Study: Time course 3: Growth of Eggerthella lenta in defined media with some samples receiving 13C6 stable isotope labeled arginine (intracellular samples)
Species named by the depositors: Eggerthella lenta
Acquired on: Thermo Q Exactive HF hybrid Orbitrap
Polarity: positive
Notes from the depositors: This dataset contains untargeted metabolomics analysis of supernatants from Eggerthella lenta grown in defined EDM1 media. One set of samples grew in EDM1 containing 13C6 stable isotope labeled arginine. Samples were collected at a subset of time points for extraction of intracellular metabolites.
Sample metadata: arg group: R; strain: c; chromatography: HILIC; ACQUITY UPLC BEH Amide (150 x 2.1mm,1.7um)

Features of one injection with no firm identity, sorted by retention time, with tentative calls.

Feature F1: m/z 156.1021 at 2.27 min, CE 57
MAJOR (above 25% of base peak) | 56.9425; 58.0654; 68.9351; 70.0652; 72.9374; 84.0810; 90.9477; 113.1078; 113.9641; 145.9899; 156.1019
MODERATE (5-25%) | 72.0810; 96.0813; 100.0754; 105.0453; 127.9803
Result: Tentative composition C8H14NO2+. The call may need more than this one scan. Much of the strong signal is not assigned to this ion. The spectrum may be mixed.

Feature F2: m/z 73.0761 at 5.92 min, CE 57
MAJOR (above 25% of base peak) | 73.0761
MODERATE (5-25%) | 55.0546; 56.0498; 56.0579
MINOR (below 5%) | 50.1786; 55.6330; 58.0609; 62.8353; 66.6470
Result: C3H9N2+; most likely C3H8N2 as [M+H]+. No structure assigned.

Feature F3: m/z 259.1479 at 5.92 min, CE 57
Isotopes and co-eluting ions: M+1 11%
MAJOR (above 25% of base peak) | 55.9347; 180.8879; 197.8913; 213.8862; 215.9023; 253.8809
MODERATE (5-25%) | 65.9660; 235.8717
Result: Likely inorganic or metal-containing ion. Estimated probability 0.80.

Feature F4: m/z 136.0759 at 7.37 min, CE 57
MAJOR (above 25% of base peak) | 94.0656 [C6H8N+ loss of C2H2O]; 109.0522 [C6H7NO+•]; 110.0603 [C6H8NO+ loss of C2H2]
MODERATE (5-25%) | 59.1625; 63.4044
Result: Ion formula C8H10NO+; adduct and structure open. Estimated probability 1.00. The spectrum may be mixed.
